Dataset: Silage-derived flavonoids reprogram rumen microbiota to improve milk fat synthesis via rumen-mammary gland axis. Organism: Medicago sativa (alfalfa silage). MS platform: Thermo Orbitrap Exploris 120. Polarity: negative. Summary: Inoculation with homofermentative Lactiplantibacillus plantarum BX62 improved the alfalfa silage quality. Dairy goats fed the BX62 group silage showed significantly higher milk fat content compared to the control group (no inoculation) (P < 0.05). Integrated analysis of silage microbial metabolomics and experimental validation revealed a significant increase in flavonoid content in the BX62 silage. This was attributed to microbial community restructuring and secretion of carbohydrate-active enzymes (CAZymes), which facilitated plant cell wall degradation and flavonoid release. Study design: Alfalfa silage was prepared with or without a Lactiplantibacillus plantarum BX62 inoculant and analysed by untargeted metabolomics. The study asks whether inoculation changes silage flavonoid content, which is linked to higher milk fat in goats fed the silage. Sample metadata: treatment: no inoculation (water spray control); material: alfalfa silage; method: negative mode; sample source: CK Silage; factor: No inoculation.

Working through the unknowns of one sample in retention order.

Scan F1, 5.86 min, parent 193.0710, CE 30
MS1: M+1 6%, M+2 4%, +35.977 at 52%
44.9981:74[CHO2- loss of C6H12O4] 59.0136:289[C2H3O2- loss of C5H10O4] 69.0343:89[C4H5O- loss of C3H8O5] 71.0137:176[C3H3O2- loss of C4H10O4] 73.0292:394[C3H5O2- loss of C4H8O4] 81.0345:58[C5H5O- loss of C2H8O5] 83.0135:122[C4H3O2- loss of C3H10O4] 85.0292:365[C4H5O2- loss of C3H8O4] 87.0085:286[C3H3O3- loss of C4H10O3] 89.0241:51[C3H5O3- loss of C4H8O3] 97.0293:177[C5H5O2- loss of C2H8O4] 99.0084:292[C4H3O3- loss of C3H10O3] 101.0241:601[C4H5O3- loss of C3H8O3] 113.0240:107[C5H5O3- loss of C2H8O3] 121.0293:60[C7H5O2- loss of H8O4] 125.0240:171[C6H5O3- loss of CH8O3] 134.0371:52 141.0188:162[C6H5O4- loss of CH8O2] 149.0243:49 155.0347:98 157.8846:48 158.8851:47 159.0298:57[C6H7O5- loss of CH6O] 161.0450:999[C6H9O5- loss of CH4O] 174.9005:80 176.8581:134 177.8592:123 193.0709:708[C7H13O6- (precursor)]
Interpretation: [M-H]- of C7H14O6; probably Quebrachitol, COC1C(O)C(O)C(O)C(O)C1O or a near isomer. Class: Organooxygen compounds. (p = 0.77).
Ranked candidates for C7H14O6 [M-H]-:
- 0.77 Quebrachitol, COC1C(O)C(O)C(O)C(O)C1O
- 0.23 something else

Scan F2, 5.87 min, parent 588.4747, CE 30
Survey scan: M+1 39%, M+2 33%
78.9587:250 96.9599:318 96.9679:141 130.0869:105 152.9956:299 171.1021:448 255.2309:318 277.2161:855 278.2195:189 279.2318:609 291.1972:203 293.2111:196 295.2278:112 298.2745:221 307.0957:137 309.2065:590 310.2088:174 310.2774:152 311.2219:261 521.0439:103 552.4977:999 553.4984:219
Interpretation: Neutral losses: HCl to 552.4977. Fragments with one fitting formula: 171.1021 C9H15O3-, 130.0869 C6H12NO2-. Tentative formulas, best first: C34H67ClNO4-, score 0.15.

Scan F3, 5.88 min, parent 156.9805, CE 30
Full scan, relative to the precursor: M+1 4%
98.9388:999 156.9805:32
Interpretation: Likely inorganic or metal-containing ion. (p = 0.80)

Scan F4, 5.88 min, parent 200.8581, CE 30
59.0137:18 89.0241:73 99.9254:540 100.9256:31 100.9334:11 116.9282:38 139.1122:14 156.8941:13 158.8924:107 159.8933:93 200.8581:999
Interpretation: Likely inorganic or metal-containing ion. (p = 0.80)

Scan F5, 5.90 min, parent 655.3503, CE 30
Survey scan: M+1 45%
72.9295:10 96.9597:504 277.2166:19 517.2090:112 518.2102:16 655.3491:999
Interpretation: Tentative formulas, best first: C34H55O10S-, score 0.58. The first would be C34H56O10S as [M-H]-. If C34H55O10S-: fragment formulas: 517.2090 C24H37O10S-, 96.9597 HO4S-.

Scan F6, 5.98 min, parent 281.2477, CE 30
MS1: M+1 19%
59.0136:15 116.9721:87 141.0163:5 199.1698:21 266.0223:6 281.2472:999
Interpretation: Best ion formula, uncertain: C18H33O2-.

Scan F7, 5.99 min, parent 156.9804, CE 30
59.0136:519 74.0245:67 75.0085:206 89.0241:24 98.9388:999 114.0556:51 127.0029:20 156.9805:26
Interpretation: Likely inorganic or metal-containing ion. A better scan would help confirm this. (p = 0.78) The spectrum may be mixed.
